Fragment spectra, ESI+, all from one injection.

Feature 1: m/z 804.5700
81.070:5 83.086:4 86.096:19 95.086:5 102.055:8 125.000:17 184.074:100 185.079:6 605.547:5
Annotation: Best ion formula, uncertain: C43H83NO10P+. Estimated probability 0.54. RT 315 s.
Peak formulas, by exact mass: m/z 184.074 C5H15NO4P+; m/z 125.000 C2H6O4P+; m/z 102.055 C4H8NO2+; m/z 95.086 C7H11+; m/z 86.096 C5H12N+; m/z 83.086 C6H11+; m/z 81.070 C6H9+
Possible structures for C43H82NO10P [M+H]+ (probability): CCCCCCCCC=CCCCCCCCC(=O)OC(COC(=O)CCCCCCCCCCCCCCCCC)COP(=O)(O)OCCNCC(=O)O (0.15); something else (0.85)

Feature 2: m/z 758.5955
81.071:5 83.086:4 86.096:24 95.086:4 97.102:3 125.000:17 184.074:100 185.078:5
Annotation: Small ions: 86.096 C5H12N+, 81.071 C6H9+. RT 340 s.

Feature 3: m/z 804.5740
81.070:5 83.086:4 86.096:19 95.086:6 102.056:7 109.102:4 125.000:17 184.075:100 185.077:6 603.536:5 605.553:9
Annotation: Best ion formula, uncertain: C43H83NO10P+. Estimated probability 0.54. RT 345 s.
Peak formulas, by exact mass: m/z 605.553 C39H73O4+; m/z 603.536 C39H71O4+; m/z 125.000 C2H6O4P+; m/z 102.056 C4H8NO2+; m/z 95.086 C7H11+; m/z 86.096 C5H12N+; m/z 83.086 C6H11+; m/z 81.070 C6H9+
Possible structures for C43H82NO10P [M+H]+ (probability): CCCCCCCCC=CCCCCCCCC(=O)OC(COC(=O)CCCCCCCCCCCCCCCCC)COP(=O)(O)OCCNCC(=O)O (0.15); something else (0.85)

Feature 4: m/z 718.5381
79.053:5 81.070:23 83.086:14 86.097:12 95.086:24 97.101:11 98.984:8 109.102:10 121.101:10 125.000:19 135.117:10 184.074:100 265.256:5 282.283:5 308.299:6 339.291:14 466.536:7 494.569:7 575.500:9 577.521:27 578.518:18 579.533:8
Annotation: Composition C39H77NO8P+; not identified further. This scan alone may not settle the call. Estimated probability 0.92. RT 355 s.
Peak formulas, by exact mass: m/z 578.518 C36H68NO4+; m/z 577.521 C37H69O4+; m/z 494.569 C34H72N+; m/z 466.536 C32H68N+; m/z 339.291 C21H39O3+; m/z 282.283 C18H36NO+; m/z 265.256 C18H33O+; m/z 184.074 C5H15NO4P+; m/z 135.117 C10H15+; m/z 125.000 C2H6O4P+; m/z 121.101 C9H13+; m/z 109.102 C8H13+; m/z 98.984 H4O4P+; m/z 97.101 C7H13+; m/z 95.086 C7H11+; m/z 86.097 C5H12N+; m/z 83.086 C6H11+; m/z 81.070 C6H9+

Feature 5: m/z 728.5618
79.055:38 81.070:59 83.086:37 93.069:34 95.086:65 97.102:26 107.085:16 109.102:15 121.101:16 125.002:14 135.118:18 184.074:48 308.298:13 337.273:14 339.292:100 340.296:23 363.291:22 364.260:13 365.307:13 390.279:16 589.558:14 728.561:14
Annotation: Best ion formula, uncertain: C41H79NO7P+. Estimated probability 0.75. RT 361 s.
Peak formulas, by exact mass: m/z 728.561 C41H79NO7P+ (precursor); m/z 589.558 C39H73O3+; m/z 365.307 C23H41O3+; m/z 364.260 C18H39NO4P+; m/z 363.291 C23H39O3+; m/z 339.292 C21H39O3+; m/z 337.273 C21H37O3+; m/z 308.298 C20H38NO+; m/z 184.074 C5H15NO4P+; m/z 135.118 C10H15+; m/z 125.002 C2H6O4P+; m/z 121.101 C9H13+; m/z 109.102 C8H13+; m/z 107.085 C8H11+; m/z 97.102 C7H13+; m/z 95.086 C7H11+; m/z 93.069 C7H9+; m/z 83.086 C6H11+; m/z 81.070 C6H9+; m/z 79.055 C6H7+

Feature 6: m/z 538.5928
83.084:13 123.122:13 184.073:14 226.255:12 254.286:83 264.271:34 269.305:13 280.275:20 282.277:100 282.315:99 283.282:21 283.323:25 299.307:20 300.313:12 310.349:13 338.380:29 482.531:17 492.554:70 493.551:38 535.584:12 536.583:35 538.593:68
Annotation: Best ion formula, uncertain: C36H76NO+. This scan alone may not settle the call. RT 367 s.

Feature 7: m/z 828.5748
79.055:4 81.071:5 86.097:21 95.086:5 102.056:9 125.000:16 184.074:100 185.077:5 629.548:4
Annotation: Best ion formula, uncertain: C45H83NO10P+. RT 373 s.
Peak formulas, by exact mass: m/z 184.074 C5H15NO4P+; m/z 125.000 C2H6O4P+; m/z 102.056 C4H8NO2+; m/z 95.086 C7H11+; m/z 86.097 C5H12N+; m/z 81.071 C6H9+; m/z 79.055 C6H7+

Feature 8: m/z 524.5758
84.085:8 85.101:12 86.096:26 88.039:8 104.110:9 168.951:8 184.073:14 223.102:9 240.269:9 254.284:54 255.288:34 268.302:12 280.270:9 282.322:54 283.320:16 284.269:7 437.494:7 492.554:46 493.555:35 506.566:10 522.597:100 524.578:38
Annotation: Composition C35H74NO+; not identified further. This scan alone may not settle the call. RT 374 s.

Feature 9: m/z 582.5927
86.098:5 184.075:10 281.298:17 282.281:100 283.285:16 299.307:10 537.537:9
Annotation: Best ion formula, uncertain: C36H76N3O2+. Estimated probability 0.51. RT 375 s.
Peak formulas, by exact mass: m/z 537.537 C34H69N2O2+; m/z 299.307 C18H39N2O+; m/z 282.281 C18H36NO+; m/z 281.298 C18H37N2+; m/z 86.098 C5H12N+
Possible structures for C36H72N2O2 [M+NH4]+ (probability): N-[2-(hexadecanoylamino)ethyl]octadecanamide, CCCCCCCCCCCCCCCCCC(=O)NCCNC(=O)CCCCCCCCCCCCCCC (0.43); something else (0.57)

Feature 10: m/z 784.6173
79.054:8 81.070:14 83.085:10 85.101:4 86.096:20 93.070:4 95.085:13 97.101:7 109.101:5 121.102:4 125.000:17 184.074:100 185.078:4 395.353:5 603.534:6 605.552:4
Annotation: Best ion formula, uncertain: C45H87NO7P+. This scan alone may not settle the call. Estimated probability 0.74. RT 392 s.
Peak formulas, by exact mass: m/z 605.552 C39H73O4+; m/z 395.353 C25H47O3+; m/z 184.074 C5H15NO4P+; m/z 125.000 C2H6O4P+; m/z 121.102 C9H13+; m/z 109.101 C8H13+; m/z 97.101 C7H13+; m/z 95.085 C7H11+; m/z 93.070 C7H9+; m/z 86.096 C5H12N+; m/z 85.101 C6H13+; m/z 83.085 C6H11+; m/z 81.070 C6H9+; m/z 79.054 C6H7+

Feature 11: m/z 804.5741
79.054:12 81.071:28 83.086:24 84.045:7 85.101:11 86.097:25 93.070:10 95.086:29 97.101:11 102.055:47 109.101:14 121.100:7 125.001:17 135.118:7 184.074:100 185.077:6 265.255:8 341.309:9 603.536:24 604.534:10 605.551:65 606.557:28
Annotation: Best ion formula, uncertain: C43H83NO10P+. Estimated probability 0.54. RT 398 s.
Peak formulas, by exact mass: m/z 605.551 C39H73O4+; m/z 604.534 C38H70NO4+; m/z 603.536 C39H71O4+; m/z 265.255 C18H33O+; m/z 184.074 C5H15NO4P+; m/z 135.118 C10H15+; m/z 125.001 C2H6O4P+; m/z 109.101 C8H13+; m/z 102.055 C4H8NO2+; m/z 97.101 C7H13+; m/z 95.086 C7H11+; m/z 93.070 C7H9+; m/z 86.097 C5H12N+; m/z 85.101 C6H13+; m/z 84.045 C4H6NO+; m/z 83.086 C6H11+; m/z 81.071 C6H9+; m/z 79.054 C6H7+
Possible structures for C43H82NO10P [M+H]+ (probability): CCCCCCCCC=CCCCCCCCC(=O)OC(COC(=O)CCCCCCCCCCCCCCCCC)COP(=O)(O)OCCNCC(=O)O (0.15); something else (0.85)

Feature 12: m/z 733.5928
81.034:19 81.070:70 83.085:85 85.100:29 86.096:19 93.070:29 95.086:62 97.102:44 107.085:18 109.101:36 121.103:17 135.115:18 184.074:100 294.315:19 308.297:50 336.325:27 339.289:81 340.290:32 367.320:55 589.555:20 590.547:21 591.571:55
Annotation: Small ions: 121.103 C9H13+, 97.102 C7H13+, 86.096 C5H12N+, 85.100 C6H13+, 83.085 C6H11+. RT 411 s.

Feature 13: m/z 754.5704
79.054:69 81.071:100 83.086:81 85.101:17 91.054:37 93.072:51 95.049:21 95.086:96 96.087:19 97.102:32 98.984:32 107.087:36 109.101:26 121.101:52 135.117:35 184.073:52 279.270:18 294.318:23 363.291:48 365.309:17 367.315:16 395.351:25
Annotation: Composition C43H81NO7P+; not identified further. This scan alone may not settle the call. Estimated probability 0.92. RT 419 s.
Peak formulas, by exact mass: m/z 395.351 C25H47O3+; m/z 363.291 C23H39O3+; m/z 294.318 C20H40N+; m/z 279.270 C19H35O+; m/z 184.073 C5H15NO4P+; m/z 135.117 C10H15+; m/z 121.101 C9H13+; m/z 109.101 C8H13+; m/z 107.087 C8H11+; m/z 98.984 H4O4P+; m/z 97.102 C7H13+; m/z 95.086 C7H11+; m/z 95.049 C6H7O+; m/z 91.054 C7H7+; m/z 85.101 C6H13+; m/z 83.086 C6H11+; m/z 81.071 C6H9+; m/z 79.054 C6H7+

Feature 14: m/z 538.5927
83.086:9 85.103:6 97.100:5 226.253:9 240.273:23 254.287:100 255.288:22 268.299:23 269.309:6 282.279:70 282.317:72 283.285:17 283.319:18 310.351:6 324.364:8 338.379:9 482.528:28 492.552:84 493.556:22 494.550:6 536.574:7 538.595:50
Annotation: Best ion formula, uncertain: C36H76NO+. This scan alone may not settle the call. Estimated probability 0.72. RT 423 s.
Peak formulas, by exact mass: m/z 538.595 C36H76NO+ (precursor); m/z 492.552 C34H70N+; m/z 482.528 C32H68NO+; m/z 338.379 C23H48N+; m/z 324.364 C22H46N+; m/z 310.351 C21H44N+; m/z 282.317 C19H40N+; m/z 268.299 C18H38N+; m/z 254.287 C17H36N+; m/z 226.253 C15H32N+; m/z 97.100 C7H13+; m/z 85.103 C6H13+; m/z 83.086 C6H11+

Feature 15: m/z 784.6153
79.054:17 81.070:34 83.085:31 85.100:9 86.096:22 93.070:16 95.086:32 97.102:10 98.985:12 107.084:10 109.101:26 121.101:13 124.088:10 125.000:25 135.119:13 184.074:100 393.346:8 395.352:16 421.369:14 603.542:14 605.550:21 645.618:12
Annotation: Likely formula C45H86NO7P ([M+H]+, ion C45H87NO7P+). Estimated probability 0.78. RT 429 s.
Peak formulas, by exact mass: m/z 603.542 C39H71O4+; m/z 421.369 C27H49O3+; m/z 395.352 C25H47O3+; m/z 184.074 C5H15NO4P+; m/z 135.119 C10H15+; m/z 125.000 C2H6O4P+; m/z 121.101 C9H13+; m/z 109.101 C8H13+; m/z 98.985 H4O4P+; m/z 97.102 C7H13+; m/z 95.086 C7H11+; m/z 93.070 C7H9+; m/z 86.096 C5H12N+; m/z 85.100 C6H13+; m/z 83.085 C6H11+; m/z 81.070 C6H9+; m/z 79.054 C6H7+

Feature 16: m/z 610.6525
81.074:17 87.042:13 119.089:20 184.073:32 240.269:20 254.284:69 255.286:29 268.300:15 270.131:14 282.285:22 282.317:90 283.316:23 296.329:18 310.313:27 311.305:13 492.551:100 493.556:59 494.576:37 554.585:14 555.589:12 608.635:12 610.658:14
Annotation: Candidate ion formulas, none certain: C40H84NO2+, score 0.59. Under C40H84NO2+: fragment formulas: 554.585 C36H76NO2+, 492.551 C34H70N+, 310.313 C20H40NO+, 282.317 C19H40N+, 268.300 C18H38N+, 254.284 C17H36N+, 240.269 C16H34N+. RT 432 s.

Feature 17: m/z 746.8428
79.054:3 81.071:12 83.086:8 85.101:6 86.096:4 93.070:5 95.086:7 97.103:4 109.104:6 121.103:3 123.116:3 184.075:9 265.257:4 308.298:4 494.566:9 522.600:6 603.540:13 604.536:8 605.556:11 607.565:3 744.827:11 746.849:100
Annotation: Small ions: 121.103 C9H13+, 97.103 C7H13+, 95.086 C7H11+, 86.096 C5H12N+, 85.101 C6H13+, 83.086 C6H11+, 81.071 C6H9+. RT 454 s.

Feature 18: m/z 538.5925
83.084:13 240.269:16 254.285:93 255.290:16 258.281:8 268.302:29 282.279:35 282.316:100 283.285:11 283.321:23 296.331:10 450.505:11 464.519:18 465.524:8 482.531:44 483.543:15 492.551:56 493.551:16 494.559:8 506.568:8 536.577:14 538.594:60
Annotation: Candidate ion formulas, none certain: C36H76NO+, score 0.53. The first would be C36H75NO as [M+H]+. Under C36H76NO+: fragments: 506.568 C35H72N+, 492.551 C34H70N+, 482.531 C32H68NO+, 464.519 C32H66N+, 450.505 C31H64N+, 296.331 C20H42N+, 282.316 C19H40N+, 268.302 C18H38N+, 258.281 C16H36NO+, 254.285 C17H36N+, 240.269 C16H34N+, 83.084 C6H11+. Mass differences fit C2H6O to 492.551, C4H8 to 482.531. RT 456 s.

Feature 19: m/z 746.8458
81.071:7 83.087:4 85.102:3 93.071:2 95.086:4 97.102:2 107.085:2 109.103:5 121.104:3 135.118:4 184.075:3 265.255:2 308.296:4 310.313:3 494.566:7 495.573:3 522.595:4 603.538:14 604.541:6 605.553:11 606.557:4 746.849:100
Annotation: Small ions: 135.118 C10H15+, 97.102 C7H13+, 95.086 C7H11+, 93.071 C7H9+, 85.102 C6H13+, 83.087 C6H11+, 81.071 C6H9+. RT 516 s.

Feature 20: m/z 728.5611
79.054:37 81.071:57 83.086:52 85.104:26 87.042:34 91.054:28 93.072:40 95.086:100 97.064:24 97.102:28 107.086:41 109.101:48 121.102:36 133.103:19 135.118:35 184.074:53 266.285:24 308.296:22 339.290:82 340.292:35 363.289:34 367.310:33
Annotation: Best ion formula, uncertain: C41H79NO7P+. Estimated probability 0.58. RT 518 s.
Peak formulas, by exact mass: m/z 363.289 C23H39O3+; m/z 339.290 C21H39O3+; m/z 308.296 C20H38NO+; m/z 266.285 C18H36N+; m/z 184.074 C5H15NO4P+; m/z 135.118 C10H15+; m/z 133.103 C10H13+; m/z 121.102 C9H13+; m/z 109.101 C8H13+; m/z 107.086 C8H11+; m/z 97.102 C7H13+; m/z 97.064 C6H9O+; m/z 95.086 C7H11+; m/z 91.054 C7H7+; m/z 83.086 C6H11+; m/z 81.071 C6H9+; m/z 79.054 C6H7+

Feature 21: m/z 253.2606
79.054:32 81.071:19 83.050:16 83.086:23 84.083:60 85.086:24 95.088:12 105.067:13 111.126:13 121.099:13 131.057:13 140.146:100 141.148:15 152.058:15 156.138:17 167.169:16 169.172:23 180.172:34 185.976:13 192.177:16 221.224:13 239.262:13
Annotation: Unknown. RT 529 s.

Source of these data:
Instrument: maXis
Run type: blank
Dataset: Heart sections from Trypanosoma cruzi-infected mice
